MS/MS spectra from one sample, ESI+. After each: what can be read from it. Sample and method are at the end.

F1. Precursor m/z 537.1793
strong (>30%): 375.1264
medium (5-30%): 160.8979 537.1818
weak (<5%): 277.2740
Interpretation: C20H34NaO15+; most likely C20H34O15 as [M+Na]+. No structure assigned. This ion alone may not settle the call. Retention time: 448 s.
Fragment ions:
  m/z 375.1264 C16H23O10+
  m/z 537.1818 precursor

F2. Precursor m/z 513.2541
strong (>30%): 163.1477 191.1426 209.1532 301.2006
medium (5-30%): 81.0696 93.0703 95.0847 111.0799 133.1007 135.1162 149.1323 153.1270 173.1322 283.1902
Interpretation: Formula candidates: C22H41O13+ 0.89. Top candidate: [M+H]+ of C22H40O13. If C22H41O13+: peaks explained: 301.2006 C16H29O5+, 283.1902 C16H27O4+, 209.1532 C13H21O2+, 191.1426 C13H19O+, 173.1322 C13H17+, 163.1477 C12H19+, 153.1270 C10H17O+, 149.1323 C11H17+, 135.1162 C10H15+, 133.1007 C10H13+, 111.0799 C7H11O+, 95.0847 C7H11+, 93.0703 C7H9+, 81.0696 C6H9+. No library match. Retention time: 489 s.

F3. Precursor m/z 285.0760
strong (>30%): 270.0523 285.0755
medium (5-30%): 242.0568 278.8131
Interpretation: C16H13O5+; most likely C16H12O5 as [M+H]+. No structure assigned. Retention time: 431 s.
Structure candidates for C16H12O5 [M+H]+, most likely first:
  biochanin A, COc1ccc(-c2coc3cc(O)cc(O)c3c2=O)cc1 (30%)
  Acacetin, COc1ccc(-c2cc(=O)c3c(O)cc(O)cc3o2)cc1 (4%)
  none of these (66%)
Fragment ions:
  m/z 242.0568 C14H10O4+•
  m/z 270.0523 C15H10O5+•
  m/z 285.0755 precursor

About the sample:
Source: Sorghum bicolor
Mass spectrometer: Orbitrap Fusion
Material: root
Strain: accession PI29
Method: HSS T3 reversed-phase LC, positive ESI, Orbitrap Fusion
Data set: Sorghum Root Metabolomics
